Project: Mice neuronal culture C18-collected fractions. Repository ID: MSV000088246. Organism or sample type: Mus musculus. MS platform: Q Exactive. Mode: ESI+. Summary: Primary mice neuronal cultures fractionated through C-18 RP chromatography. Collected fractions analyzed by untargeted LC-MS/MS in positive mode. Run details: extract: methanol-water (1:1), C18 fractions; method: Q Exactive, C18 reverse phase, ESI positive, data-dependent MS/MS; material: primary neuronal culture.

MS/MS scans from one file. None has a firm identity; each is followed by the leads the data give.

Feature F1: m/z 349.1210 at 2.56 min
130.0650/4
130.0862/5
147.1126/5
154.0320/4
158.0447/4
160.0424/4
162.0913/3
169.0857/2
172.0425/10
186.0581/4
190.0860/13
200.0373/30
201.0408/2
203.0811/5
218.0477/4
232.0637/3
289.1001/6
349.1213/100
Mass differences fit C2H4O2 to 289.1001. Best ion formula, uncertain: C17H21N2O4S+.

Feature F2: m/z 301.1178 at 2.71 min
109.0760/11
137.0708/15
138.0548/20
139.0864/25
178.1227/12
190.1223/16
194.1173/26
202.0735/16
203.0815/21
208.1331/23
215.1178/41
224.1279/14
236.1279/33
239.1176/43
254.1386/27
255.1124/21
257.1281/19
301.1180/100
Mass differences fit CO2 to 257.1281, CH2O2 to 255.1124, C3H2O3 to 215.1178. Best ion formula, uncertain: C16H17N2O4+.

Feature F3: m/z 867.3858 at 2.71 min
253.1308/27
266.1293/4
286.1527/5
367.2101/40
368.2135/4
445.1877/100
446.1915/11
C40H60N8NaO8S2+; most likely C20H30N4O4S as [2M+Na]+. No structure assigned. Another ion of the same compound would help confirm this.

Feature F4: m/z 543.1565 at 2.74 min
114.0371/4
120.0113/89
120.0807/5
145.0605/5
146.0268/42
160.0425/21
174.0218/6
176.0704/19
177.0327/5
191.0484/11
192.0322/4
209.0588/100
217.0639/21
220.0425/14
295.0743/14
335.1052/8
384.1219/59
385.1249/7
Low-mass fragments fit 145.0605 C5H9N2O3+, 120.0807 C8H10N+.

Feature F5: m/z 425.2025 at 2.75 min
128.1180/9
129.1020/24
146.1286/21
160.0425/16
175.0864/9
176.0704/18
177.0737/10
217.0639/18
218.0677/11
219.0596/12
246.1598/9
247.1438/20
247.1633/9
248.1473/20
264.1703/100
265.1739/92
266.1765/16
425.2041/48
Low-mass fragments fit 146.1286 C6H16N3O+, 129.1020 C6H13N2O+, 128.1180 C6H14N3+.

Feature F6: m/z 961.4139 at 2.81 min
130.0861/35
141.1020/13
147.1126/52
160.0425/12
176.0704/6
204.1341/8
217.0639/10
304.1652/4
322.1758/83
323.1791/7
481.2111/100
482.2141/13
C44H65N8O12S2+; most likely C22H32N4O6S as [2M+H]+. No structure assigned. Another ion of the same compound would help confirm this.

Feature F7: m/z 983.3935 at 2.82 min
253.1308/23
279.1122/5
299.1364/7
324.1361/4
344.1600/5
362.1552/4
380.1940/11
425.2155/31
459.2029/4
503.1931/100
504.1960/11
Best ion formula, uncertain: C44H64N8NaO12S2+. Another ion of the same compound would help confirm this.

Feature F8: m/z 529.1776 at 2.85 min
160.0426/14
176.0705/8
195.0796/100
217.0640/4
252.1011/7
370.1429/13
Formula candidates: C22H33N4O7S2+ (100% of fragment height).

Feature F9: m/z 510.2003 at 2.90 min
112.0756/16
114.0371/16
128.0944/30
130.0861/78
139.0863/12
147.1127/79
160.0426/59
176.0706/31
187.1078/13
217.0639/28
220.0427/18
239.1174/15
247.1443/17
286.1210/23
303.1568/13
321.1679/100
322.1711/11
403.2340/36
Probably not a sample metabolite as such: calcium adduct ion, CaC18H38N4O8S+.

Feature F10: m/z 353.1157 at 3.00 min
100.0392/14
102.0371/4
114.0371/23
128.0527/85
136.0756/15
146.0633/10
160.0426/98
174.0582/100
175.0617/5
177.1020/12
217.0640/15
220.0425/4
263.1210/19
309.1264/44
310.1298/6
Mass differences fit CO2 to 309.1264. [M+H]+ of C16H20N2O5S; best candidate, uncertain: Benzylpenicilloic acid, CC1(C)SC(C(NC(=O)Cc2ccccc2)C(=O)O)NC1C(=O)O. Class: Carboxylic acids and derivatives.
Possible structures for C16H20N2O5S [M+H]+ (probability): Benzylpenicilloic acid, CC1(C)SC(C(NC(=O)Cc2ccccc2)C(=O)O)NC1C(=O)O, p=0.69; CC1(C)C(C(=O)O)N2C(=O)C(NC(=O)Cc3ccccc3)C2[SH]1O, p=0.07; none of these, p=0.24

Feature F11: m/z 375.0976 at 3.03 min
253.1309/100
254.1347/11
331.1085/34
Mass differences fit CO2 to 331.1085. [M+Na]+ of C16H20N2O5S; best candidate, uncertain: Benzylpenicilloic acid, CC1(C)SC(C(NC(=O)Cc2ccccc2)C(=O)O)NC1C(=O)O.
Possible structures for C16H20N2O5S [M+Na]+ (probability): Benzylpenicilloic acid, CC1(C)SC(C(NC(=O)Cc2ccccc2)C(=O)O)NC1C(=O)O, p=0.54; CC(C)(S)C(NC=C(NC(=O)Cc1ccccc1)C(=O)O)C(=O)O, p=0.10; CC1(C)C(C(=O)O)N2C(=O)C(NC(=O)Cc3ccccc3)C2[SH]1O, p=0.05; none of these, p=0.31

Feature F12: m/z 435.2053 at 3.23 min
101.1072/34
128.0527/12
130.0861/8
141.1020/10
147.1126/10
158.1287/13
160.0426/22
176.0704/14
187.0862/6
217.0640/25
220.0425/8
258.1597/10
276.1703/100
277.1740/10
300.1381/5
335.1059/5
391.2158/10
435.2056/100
C21H31N4O4S+; most likely C21H30N4O4S as [M+H]+. No structure assigned.

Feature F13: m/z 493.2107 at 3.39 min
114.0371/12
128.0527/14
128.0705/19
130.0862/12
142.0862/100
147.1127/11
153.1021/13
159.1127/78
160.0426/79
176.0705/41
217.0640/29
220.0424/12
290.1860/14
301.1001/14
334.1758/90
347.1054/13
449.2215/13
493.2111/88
Mass differences fit CO2 to 449.2215. Low-mass fragments fit 159.1127 C7H15N2O2+, 153.1021 C8H13N2O+, 142.0862 C7H12NO2+, 130.0862 C6H12NO2+, 128.0705 C6H10NO2+. Formula candidates: C23H33N4O6S+ (100% of fragment height).
